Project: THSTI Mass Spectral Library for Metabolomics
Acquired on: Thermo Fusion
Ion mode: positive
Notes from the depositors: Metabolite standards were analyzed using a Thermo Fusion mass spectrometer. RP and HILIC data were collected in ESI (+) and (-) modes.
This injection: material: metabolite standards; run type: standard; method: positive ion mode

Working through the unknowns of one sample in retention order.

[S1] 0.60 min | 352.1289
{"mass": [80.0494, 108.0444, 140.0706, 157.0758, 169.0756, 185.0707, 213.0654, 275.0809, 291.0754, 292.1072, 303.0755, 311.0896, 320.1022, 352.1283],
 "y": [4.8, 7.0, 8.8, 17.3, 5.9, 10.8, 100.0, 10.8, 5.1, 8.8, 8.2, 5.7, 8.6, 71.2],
 "annotation": ["C5H6N+", "C6H6NO+", "C7H10NO2+", "C10H9N2+", "C11H9N2+", "C11H9N2O+", "C12H9N2O2+", "C17H11N2O2+ (C2H7NO2 lost)", "C17H11N2O3+ (C2H7NO lost)", "C17H14N3O2+ (C2H4O2 lost)", "C18H11N2O3+ (CH7NO lost)", "", "C18H14N3O3+ (CH4O lost)", "precursor"]}
C19H18N3O4+; most likely C19H17N3O4 as [M+H]+. No structure assigned.

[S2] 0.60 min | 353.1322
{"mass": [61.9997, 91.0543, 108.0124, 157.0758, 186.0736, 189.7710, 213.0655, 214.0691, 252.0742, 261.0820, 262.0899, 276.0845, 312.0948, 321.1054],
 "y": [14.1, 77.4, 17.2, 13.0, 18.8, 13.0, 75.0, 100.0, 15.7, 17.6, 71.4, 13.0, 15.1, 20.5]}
Ion formula C19H18N3O4+; adduct and structure open. The selected precursor is its M+1 isotope peak.

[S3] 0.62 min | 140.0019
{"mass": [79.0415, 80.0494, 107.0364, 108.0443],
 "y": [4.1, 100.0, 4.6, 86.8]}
No confident match or formula.

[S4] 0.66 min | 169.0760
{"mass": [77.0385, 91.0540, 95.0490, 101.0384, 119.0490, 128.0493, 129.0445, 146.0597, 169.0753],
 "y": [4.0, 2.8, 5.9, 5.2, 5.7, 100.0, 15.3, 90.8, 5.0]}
Probably not a sample metabolite as such: calcium adduct ion, CaC5H13N4+.

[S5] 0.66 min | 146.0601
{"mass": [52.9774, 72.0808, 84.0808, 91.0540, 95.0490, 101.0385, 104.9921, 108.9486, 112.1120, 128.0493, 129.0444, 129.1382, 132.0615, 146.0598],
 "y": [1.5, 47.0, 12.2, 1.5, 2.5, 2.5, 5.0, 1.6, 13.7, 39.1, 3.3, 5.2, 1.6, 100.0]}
Ion formula C9H8NO+; adduct and structure open.

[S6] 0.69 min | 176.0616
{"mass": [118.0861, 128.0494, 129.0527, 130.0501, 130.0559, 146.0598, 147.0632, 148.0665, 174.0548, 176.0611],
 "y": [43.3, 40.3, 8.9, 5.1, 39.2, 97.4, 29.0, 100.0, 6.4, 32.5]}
Ion formula C10H8NO2+; adduct and structure open. The selected precursor is its M+2 isotope peak.

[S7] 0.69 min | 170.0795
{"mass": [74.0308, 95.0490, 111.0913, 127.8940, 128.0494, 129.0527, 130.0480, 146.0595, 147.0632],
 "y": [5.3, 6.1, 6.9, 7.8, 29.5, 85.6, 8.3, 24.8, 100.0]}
Small ions: 95.0490 C6H7O+.

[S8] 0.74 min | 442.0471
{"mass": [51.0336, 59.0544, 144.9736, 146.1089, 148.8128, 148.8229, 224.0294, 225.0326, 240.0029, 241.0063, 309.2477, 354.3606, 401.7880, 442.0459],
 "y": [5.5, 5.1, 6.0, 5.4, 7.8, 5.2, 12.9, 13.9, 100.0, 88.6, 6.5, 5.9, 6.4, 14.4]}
Ranked ion formulas (unconfirmed): C17H17ClN3O7S+ (57% of fragment height).

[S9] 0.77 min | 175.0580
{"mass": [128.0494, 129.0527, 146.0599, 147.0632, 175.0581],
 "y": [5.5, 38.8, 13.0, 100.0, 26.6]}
Best ion formula, uncertain: C10H8NO2+. The selected precursor is its M+1 isotope peak.

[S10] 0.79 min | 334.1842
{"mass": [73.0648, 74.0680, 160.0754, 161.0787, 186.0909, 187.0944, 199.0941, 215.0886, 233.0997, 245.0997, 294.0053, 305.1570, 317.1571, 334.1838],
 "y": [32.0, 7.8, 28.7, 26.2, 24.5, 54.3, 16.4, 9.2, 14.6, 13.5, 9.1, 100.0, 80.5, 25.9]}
Best ion formula, uncertain: C18H25N2O4+. The selected precursor is its M+1 isotope peak.

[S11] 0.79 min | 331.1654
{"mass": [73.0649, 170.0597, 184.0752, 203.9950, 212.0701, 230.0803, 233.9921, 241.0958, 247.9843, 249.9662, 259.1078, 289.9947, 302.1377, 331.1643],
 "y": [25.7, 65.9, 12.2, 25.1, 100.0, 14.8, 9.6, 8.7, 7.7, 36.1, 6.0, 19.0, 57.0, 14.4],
 "annotation": ["C4H9O+", "C11H8NO+", "C12H10NO+", "", "C13H10NO2+", "C13H12NO3+", "", "", "", "", "C14H15N2O3+ (C4H8O lost)", "", "C17H20NO4+ (CH3N lost)", "precursor"]}
C18H23N2O4+; most likely C18H22N2O4 as [M+H]+. No structure assigned.

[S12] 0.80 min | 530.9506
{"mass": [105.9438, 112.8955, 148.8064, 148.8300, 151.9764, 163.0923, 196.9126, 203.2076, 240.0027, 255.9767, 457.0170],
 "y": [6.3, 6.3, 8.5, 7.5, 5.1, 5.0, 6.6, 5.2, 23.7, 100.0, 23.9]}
Likely inorganic or metal-containing ion.

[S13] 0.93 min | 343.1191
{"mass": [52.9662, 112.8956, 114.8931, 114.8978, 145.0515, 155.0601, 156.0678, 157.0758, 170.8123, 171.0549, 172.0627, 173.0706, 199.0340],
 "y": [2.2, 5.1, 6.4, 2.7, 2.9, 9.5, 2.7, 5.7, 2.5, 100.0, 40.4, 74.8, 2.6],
 "annotation": ["", "", "", "", "", "C10H7N2+", "", "C10H9N2+", "", "C10H7N2O+", "C10H8N2O+•", "C10H9N2O+", ""]}
Best ion formula, uncertain: C20H15N4O2+.
Ranked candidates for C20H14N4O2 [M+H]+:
  Oc1ccc(C=NN=Cc2ccc(O)c3ncccc23)c2cccnc12 37%
  Oc1cccc2ccc(C=NN=Cc3ccc4cccc(O)c4n3)nc12 18%
  something else 45%

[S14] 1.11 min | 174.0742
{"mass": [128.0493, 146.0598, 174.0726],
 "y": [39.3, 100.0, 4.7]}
C10H9N2O+; most likely C10H8N2O as [M+H]+. No structure assigned. The selected precursor is its M+1 isotope peak.

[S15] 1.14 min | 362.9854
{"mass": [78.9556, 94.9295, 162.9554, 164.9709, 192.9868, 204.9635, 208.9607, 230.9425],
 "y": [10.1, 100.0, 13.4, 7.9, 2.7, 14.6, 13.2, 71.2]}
Likely inorganic or metal-containing ion.

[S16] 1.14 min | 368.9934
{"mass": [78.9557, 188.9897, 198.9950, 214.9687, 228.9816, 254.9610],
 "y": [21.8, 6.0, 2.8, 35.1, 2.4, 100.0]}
Likely inorganic or metal-containing ion.

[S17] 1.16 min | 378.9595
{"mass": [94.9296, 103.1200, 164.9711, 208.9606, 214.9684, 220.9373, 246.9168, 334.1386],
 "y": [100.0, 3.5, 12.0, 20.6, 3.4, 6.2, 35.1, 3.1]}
Likely inorganic or metal-containing ion.

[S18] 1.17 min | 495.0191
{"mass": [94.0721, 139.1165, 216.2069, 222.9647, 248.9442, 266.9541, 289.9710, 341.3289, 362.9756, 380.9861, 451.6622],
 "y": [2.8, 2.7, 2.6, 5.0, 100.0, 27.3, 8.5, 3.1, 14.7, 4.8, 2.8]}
Likely inorganic or metal-containing ion.

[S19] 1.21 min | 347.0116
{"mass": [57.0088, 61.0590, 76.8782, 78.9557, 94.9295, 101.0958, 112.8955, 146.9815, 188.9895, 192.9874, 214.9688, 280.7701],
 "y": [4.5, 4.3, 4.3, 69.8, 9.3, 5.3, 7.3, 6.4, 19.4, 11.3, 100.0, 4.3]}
Likely inorganic or metal-containing ion.

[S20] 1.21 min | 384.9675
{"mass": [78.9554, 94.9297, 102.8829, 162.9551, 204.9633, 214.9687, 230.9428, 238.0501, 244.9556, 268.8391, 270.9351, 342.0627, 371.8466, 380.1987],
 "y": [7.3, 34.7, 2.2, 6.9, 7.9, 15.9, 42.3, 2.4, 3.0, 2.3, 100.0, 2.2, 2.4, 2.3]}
Likely inorganic or metal-containing ion.

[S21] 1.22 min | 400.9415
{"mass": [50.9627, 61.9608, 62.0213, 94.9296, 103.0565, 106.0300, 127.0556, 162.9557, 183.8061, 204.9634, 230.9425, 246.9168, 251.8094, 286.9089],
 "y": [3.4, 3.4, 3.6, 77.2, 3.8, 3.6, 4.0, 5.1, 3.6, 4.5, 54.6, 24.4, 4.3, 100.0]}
Likely inorganic or metal-containing ion.

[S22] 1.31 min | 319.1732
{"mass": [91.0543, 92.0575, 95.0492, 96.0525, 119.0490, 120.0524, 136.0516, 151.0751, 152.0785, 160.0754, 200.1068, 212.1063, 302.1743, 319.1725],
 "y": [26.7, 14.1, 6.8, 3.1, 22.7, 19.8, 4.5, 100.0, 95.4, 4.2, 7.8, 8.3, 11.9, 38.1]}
Ion formula C18H24NO4+; adduct and structure open. The selected precursor is its M+1 isotope peak.

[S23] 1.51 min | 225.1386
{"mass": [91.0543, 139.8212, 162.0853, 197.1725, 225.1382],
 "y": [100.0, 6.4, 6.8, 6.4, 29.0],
 "annotation": ["C7H7+", "", "", "", "precursor"]}
C15H17N2+; most likely C15H16N2 as [M+H]+. No structure assigned.

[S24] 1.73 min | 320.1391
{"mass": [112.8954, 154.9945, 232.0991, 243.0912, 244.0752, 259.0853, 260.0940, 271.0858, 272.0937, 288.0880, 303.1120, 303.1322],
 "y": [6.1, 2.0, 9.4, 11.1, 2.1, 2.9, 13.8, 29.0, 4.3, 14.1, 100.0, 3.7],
 "annotation": ["", "", "", "C17H11N2+ (C2H7NO2 lost)", "", "", "C17H12N2O+•", "C18H11N2O+ (CH7NO lost)", "", "", "C19H15N2O2+ (NH3 lost)", ""]}
Tentatively COc1cc(-c2nc(CN)cc3c2[nH]c2ccccc23)ccc1O (C19H17N3O2, [M+H]+).
Ranked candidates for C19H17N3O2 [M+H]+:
  COc1cc(-c2nc(CN)cc3c2[nH]c2ccccc23)ccc1O 58%
  something else 42%

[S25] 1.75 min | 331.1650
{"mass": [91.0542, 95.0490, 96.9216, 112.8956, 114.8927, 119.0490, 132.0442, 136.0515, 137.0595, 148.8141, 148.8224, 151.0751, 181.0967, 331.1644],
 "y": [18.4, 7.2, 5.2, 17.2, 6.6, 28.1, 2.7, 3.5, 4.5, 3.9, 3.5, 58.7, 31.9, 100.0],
 "annotation": ["C7H7+", "C6H7O+", "", "", "", "C8H7O+", "C8H6NO+", "", "C8H9O2+", "", "", "C9H11O2+", "C9H13N2O2+", "precursor"]}
C18H23N2O4+; most likely C18H22N2O4 as [M+H]+. No structure assigned.

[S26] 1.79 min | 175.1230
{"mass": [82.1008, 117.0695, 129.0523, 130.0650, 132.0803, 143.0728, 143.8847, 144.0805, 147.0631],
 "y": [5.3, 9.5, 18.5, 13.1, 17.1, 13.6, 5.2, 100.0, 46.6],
 "annotation": ["", "C9H9+ (C2H6N2 lost)", "", "C9H8N+ (C2H7N lost)", "C9H10N+ (C2H5N lost)", "C10H9N+•", "", "C10H10N+ (CH5N lost)", ""]}
[M+H]+ of C11H14N2; probably N-Methyltryptamine, CNCCc1c[nH]c2ccccc12 or a near isomer. Class: Indoles and derivatives.
Ranked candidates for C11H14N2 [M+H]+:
  N-Methyltryptamine, CNCCc1c[nH]c2ccccc12 39%
  something else 61%

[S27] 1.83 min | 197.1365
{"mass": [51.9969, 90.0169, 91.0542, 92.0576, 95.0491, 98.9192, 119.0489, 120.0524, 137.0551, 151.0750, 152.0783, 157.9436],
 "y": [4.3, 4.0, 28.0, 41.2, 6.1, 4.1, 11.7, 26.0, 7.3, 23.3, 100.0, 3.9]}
Ion formula C11H18NO2+; adduct and structure open. The selected precursor is its M+1 isotope peak.

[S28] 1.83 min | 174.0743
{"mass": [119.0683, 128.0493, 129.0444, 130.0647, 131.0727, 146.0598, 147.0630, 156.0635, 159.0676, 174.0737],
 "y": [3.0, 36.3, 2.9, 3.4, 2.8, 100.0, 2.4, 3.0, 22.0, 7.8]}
C10H9N2O+; most likely C10H8N2O as [M+H]+. No structure assigned. The selected precursor is its M+1 isotope peak.

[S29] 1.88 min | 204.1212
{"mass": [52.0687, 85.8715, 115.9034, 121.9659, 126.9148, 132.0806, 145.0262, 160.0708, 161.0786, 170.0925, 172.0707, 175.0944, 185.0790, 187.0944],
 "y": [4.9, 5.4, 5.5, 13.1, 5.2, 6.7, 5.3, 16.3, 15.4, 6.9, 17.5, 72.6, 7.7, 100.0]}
Ion formula C12H15N2O+; adduct and structure open. The selected precursor is its M+1 isotope peak.
